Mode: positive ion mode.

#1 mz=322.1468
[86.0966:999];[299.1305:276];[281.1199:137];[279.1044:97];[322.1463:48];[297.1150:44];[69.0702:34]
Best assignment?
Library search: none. Formula candidates: C17H24NO3S+, score 0.56. Top candidate: [M+H]+ of C17H23NO3S. Under C17H24NO3S+: fragments: 281.1199 C15H21O3S+, 279.1044 C15H19O3S+, 86.0966 C5H12N+. Observed at 7.0 min.

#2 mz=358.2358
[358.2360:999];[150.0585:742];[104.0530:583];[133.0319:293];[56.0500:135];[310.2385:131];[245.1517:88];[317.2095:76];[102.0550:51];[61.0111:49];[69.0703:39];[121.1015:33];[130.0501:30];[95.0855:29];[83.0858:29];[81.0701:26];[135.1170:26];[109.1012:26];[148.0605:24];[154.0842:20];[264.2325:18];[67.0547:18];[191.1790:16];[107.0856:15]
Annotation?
Composition C20H33NNaO3+; not identified further. This ion alone may not settle the call. Some main peaks are unassigned, so the spectrum may be mixed. Observed at 6.6 min.

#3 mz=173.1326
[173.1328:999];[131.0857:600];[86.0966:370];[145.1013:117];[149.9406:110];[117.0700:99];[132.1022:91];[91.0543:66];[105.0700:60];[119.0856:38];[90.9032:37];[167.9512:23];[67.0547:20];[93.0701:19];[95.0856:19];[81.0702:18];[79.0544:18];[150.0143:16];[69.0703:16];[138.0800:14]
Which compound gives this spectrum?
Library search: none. No formula scored well. Mass differences fit C2H4 to 145.1013, C3H6 to 131.0857, C4H8 to 117.0700, C5H8 to 105.0700. Small ions: 145.1013 C11H13+, 131.0857 C10H11+, 119.0856 C9H11+, 117.0700 C9H9+, 105.0700 C8H9+, 91.0543 C7H7+. Observed at 6.7 min.

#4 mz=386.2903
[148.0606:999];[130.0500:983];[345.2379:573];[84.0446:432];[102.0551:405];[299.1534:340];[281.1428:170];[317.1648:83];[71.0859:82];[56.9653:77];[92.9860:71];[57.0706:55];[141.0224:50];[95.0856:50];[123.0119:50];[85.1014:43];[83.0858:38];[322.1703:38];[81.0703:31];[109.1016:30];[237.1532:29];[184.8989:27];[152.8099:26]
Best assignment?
Likely N-Palmitoyl glutamic acid, CCCCCCCCCCCCCCCC(=O)NC(CCC(=O)O)C(=O)O or a close isomer (C21H39NO5, [M+H]+). Likely class: Carboxylic acids and derivatives. (p = 0.87). Observed at 7.0 min.
Possible structures for C21H39NO5 [M+H]+ (probability): N-Palmitoyl glutamic acid, CCCCCCCCCCCCCCCC(=O)NC(CCC(=O)O)C(=O)O: 87% | none of these: 13%
Assigned peaks: 57.0706: C4H9+ | 71.0859: C5H11+ | 84.0446: C4H6NO+ | 85.1014: C6H13+ | 95.0856: C7H11+ | 102.0551: C4H8NO2+ | 130.0500: C5H8NO3+ | 148.0606: C5H10NO4+

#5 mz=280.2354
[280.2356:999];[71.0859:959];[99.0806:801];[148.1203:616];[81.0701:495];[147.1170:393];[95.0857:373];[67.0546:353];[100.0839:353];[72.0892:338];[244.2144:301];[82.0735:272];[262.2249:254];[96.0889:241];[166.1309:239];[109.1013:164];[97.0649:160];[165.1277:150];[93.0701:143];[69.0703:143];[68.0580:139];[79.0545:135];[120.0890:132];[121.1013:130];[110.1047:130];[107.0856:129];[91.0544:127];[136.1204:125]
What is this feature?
Composition C18H31O2+; not identified further. What was isolated is the M+1 isotope of that ion. (p = 0.97). Observed at 6.8 min.

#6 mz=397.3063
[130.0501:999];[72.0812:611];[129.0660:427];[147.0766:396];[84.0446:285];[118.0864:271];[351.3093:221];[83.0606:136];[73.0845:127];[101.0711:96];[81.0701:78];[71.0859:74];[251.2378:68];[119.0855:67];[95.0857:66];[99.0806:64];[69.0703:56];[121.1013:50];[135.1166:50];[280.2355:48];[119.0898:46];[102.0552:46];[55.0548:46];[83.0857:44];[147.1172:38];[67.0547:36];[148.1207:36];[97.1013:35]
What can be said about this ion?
Ion C22H41N2O4+, likely [M+H]+ of C22H40N2O4; structure open. (p = 0.89). Observed at 6.5 min.
Assigned peaks: 55.0548: C4H7+ | 69.0703: C5H9+ | 71.0859: C5H11+ | 72.0812: C4H10N+ | 81.0701: C6H9+ | 83.0606: C4H7N2+ | 83.0857: C6H11+ | 84.0446: C4H6NO+ | 95.0857: C7H11+ | 99.0806: C6H11O+ | 101.0711: C4H9N2O+ | 102.0552: C4H8NO2+ | 118.0864: C5H12NO2+ | 119.0855: C9H11+ | 121.1013: C9H13+ | 129.0660: C5H9N2O2+ | 130.0501: C5H8NO3+ | 135.1166: C10H15+ | 147.0766: C5H11N2O3+ | 251.2378: C17H31O+

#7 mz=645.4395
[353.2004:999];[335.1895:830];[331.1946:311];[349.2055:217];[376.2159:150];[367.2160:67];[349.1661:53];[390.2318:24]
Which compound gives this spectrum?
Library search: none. Formula candidates: C37H62N2O5P+, score 0.11. Observed at 6.8 min.

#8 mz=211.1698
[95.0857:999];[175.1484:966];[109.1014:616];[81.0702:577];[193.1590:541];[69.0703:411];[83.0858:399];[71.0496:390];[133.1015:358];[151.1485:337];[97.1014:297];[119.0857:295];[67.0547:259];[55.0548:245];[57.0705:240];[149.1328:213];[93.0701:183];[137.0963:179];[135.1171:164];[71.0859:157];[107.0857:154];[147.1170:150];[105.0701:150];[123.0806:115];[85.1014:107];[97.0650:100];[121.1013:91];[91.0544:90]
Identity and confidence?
Probably FA 13:1;O, C13H24O3, as [M+H-H2O]+. (p = 0.74). Observed at 6.5 min.
Assigned peaks: 55.0548: C4H7+ | 57.0705: C4H9+ | 67.0547: C5H7+ | 69.0703: C5H9+ | 71.0496: C4H7O+ | 71.0859: C5H11+ | 81.0702: C6H9+ | 83.0858: C6H11+ | 85.1014: C6H13+ | 91.0544: C7H7+ | 93.0701: C7H9+ | 95.0857: C7H11+ | 97.0650: C6H9O+ | 97.1014: C7H13+ | 105.0701: C8H9+ | 107.0857: C8H11+ | 109.1014: C8H13+ | 121.1013: C9H13+ loss of C4H10O2 | 123.0806: C8H11O+ loss of C5H12O | 133.1015: C10H13+ loss of C3H10O2 | 135.1171: C10H15+ loss of C3H8O2 | 137.0963: C9H13O+ loss of C4H10O | 147.1170: C11H15+ loss of C2H8O2 | 149.1328: C11H17+ loss of C2H6O2 | 151.1485: C11H19+ loss of C2H4O2 | 175.1484: C13H19+ loss of 2 H2O | 193.1590: C13H21O+ loss of H2O

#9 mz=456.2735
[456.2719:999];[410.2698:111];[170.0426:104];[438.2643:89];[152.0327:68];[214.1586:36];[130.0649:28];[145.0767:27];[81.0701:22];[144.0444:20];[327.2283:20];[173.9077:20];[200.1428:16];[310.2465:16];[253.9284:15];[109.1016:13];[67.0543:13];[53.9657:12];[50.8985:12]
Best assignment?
Composition C25H39NNaO5+; not identified further. This ion alone may not settle the call. Observed at 6.7 min.

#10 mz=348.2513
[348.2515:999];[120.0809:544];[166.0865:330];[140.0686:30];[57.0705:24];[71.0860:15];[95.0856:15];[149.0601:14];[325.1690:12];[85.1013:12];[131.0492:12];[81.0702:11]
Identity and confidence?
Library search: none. No formula scored well. Small ions: 120.0809 C8H10N+. Commonly read as 120.0809 (phenylalanine immonium), though other structures fit. Observed at 6.7 min.

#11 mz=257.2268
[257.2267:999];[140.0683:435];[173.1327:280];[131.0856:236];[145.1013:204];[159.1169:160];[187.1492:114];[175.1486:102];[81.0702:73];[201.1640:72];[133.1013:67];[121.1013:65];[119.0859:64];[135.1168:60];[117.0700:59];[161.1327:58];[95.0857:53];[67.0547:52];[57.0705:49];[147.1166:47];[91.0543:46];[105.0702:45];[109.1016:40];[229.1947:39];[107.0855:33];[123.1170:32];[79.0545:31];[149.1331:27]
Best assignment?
Composition C19H29+; not identified further. (p = 0.99). Observed at 6.8 min.
Assigned peaks: 57.0705: C4H9+ | 67.0547: C5H7+ | 79.0545: C6H7+ | 81.0702: C6H9+ | 91.0543: C7H7+ | 95.0857: C7H11+ | 105.0702: C8H9+ | 107.0855: C8H11+ | 109.1016: C8H13+ | 117.0700: C9H9+ | 119.0859: C9H11+ | 121.1013: C9H13+ | 123.1170: C9H15+ | 131.0856: C10H11+ | 133.1013: C10H13+ | 135.1168: C10H15+ | 145.1013: C11H13+ | 147.1166: C11H15+ | 149.1331: C11H17+ | 159.1169: C12H15+ loss of C7H14 | 161.1327: C12H17+ loss of C7H12 | 173.1327: C13H17+ loss of C6H12 | 175.1486: C13H19+ loss of C6H10 | 187.1492: C14H19+ loss of C5H10 | 201.1640: C15H21+ loss of C4H8 | 229.1947: C17H25+ loss of C2H4 | 257.2267: precursor

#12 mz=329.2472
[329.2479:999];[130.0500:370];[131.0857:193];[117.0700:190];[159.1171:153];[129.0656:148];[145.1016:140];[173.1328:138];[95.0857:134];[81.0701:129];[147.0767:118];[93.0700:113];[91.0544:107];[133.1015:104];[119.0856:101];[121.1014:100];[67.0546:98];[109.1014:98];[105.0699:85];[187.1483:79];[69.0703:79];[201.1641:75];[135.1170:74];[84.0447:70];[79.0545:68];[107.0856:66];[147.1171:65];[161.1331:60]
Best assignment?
Composition C22H33O2+; not identified further. (p = 1.00). Observed at 6.6 min.
Assigned peaks: 67.0546: C5H7+ | 69.0703: C5H9+ | 79.0545: C6H7+ | 81.0701: C6H9+ | 91.0544: C7H7+ | 93.0700: C7H9+ | 95.0857: C7H11+ | 105.0699: C8H9+ | 107.0856: C8H11+ | 109.1014: C8H13+ | 117.0700: C9H9+ | 119.0856: C9H11+ | 121.1014: C9H13+ | 131.0857: C10H11+ | 133.1015: C10H13+ | 135.1170: C10H15+ | 145.1016: C11H13+ | 147.1171: C11H15+ | 159.1171: C12H15+ | 161.1331: C12H17+ | 173.1328: C13H17+ | 187.1483: C14H19+ | 201.1641: C15H21+ | 329.2479: precursor

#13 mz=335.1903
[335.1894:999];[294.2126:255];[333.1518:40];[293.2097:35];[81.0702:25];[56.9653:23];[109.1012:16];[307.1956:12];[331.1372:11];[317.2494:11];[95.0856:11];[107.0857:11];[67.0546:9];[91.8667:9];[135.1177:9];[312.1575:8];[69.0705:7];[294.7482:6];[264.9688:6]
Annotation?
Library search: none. No formula scored well. Small ions: 109.1012 C8H13+, 81.0702 C6H9+. Observed at 6.6 min.

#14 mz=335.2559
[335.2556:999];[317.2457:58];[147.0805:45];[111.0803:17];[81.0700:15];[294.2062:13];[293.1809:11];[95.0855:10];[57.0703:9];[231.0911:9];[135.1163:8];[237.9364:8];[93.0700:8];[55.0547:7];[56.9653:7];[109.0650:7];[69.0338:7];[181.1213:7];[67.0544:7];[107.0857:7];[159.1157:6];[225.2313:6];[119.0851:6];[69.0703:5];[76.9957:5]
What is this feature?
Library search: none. Formula candidates: C19H36NaO3+, score 0.11. Mass differences fit H2O to 317.2457. Small ions: 119.0851 C9H11+, 111.0803 C7H11O+, 109.0650 C7H9O+, 107.0857 C8H11+, 95.0855 C7H11+, 93.0700 C7H9+, 81.0700 C6H9+, 69.0703 C5H9+, 69.0338 C4H5O+, 67.0544 C5H7+, 57.0703 C4H9+, 55.0547 C4H7+. Observed at 6.9 min.

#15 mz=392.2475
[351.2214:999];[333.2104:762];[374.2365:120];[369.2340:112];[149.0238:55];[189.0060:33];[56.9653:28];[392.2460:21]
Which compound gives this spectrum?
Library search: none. Formula candidates: C19H38NO5S+, score 0.37. Mass differences fit H2O to 374.2365. Observed at 6.9 min.

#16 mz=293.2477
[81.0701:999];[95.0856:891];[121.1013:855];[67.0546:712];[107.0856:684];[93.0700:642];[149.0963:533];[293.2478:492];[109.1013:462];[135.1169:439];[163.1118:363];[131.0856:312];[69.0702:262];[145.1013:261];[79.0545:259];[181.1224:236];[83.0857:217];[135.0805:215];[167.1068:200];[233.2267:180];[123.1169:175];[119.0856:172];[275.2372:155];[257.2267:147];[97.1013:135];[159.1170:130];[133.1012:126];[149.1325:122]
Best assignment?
A weak lead: FA 18:3 methyl ester, C19H32O2, [M+H]+. (p = 0.56). Observed at 6.7 min.
Assigned peaks: 67.0546: C5H7+ | 69.0702: C5H9+ | 79.0545: C6H7+ | 81.0701: C6H9+ | 83.0857: C6H11+ | 93.0700: C7H9+ | 95.0856: C7H11+ | 97.1013: C7H13+ | 107.0856: C8H11+ | 109.1013: C8H13+ | 119.0856: C9H11+ | 121.1013: C9H13+ | 123.1169: C9H15+ | 131.0856: C10H11+ | 133.1012: C10H13+ | 135.0805: C9H11O+ | 135.1169: C10H15+ | 145.1013: C11H13+ | 149.0963: C10H13O+ | 149.1325: C11H17+ | 159.1170: C12H15+ | 163.1118: C11H15O+ | 167.1068: C10H15O2+ | 181.1224: C11H17O2+ | 233.2267: C17H29+ loss of C2H4O2 | 257.2267: C19H29+ loss of 2 H2O | 275.2372: C19H31O+ loss of H2O | 293.2478: precursor

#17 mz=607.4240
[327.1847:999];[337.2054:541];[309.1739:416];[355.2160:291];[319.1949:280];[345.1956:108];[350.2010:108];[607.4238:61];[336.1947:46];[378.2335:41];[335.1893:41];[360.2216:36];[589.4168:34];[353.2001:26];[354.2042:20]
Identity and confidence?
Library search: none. Formula candidates: C35H60ClN2O4+, score 0.09. Observed at 6.6 min.

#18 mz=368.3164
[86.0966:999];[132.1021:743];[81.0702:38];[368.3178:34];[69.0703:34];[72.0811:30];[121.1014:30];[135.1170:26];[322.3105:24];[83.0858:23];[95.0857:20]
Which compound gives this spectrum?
A weak lead: FA 16:1 amide of leucine, C22H41NO3, [M+H]+. (p = 0.65). Observed at 6.4 min.
Assigned peaks: 86.0966: C5H12N+ | 132.1021: C6H14NO2+ | 368.3178: precursor

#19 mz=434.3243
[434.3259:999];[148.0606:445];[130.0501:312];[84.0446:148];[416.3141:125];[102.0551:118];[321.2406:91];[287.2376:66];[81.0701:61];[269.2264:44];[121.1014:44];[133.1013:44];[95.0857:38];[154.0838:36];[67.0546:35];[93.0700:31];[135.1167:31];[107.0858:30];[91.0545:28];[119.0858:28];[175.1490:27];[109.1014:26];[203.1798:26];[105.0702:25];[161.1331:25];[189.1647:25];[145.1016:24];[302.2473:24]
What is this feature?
A weak lead: FA 18:1;O amide of leucine, C24H45NO4, [M+Na]+. This ion alone may not settle the call. (p = 0.52). Observed at 6.6 min.
Assigned peaks: 67.0546: C5H7+ | 81.0701: C6H9+ | 84.0446: C4H6NO+ | 91.0545: C7H7+ | 93.0700: C7H9+ | 95.0857: C7H11+ | 102.0551: C4H8NO2+ | 105.0702: C8H9+ | 107.0858: C8H11+ | 109.1014: C8H13+ | 119.0858: C9H11+ | 121.1014: C9H13+ | 130.0501: C5H8NO3+ | 133.1013: C10H13+ | 135.1167: C10H15+ | 145.1016: C11H13+ | 148.0606: C5H10NO4+ | 154.0838: C6H13NNaO2+ | 161.1331: C12H17+ | 175.1490: C13H19+ | 189.1647: C14H21+ | 203.1798: C15H23+ | 321.2406: C18H34NaO3+ | 416.3141: C24H43NNaO3+ loss of H2O | 434.3259: precursor

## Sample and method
Organism listed for the study: Bacteria
Instrument: Q Exactive
Sample: strain: JB182
Dataset: Cheese culture extracts 20190516
Repository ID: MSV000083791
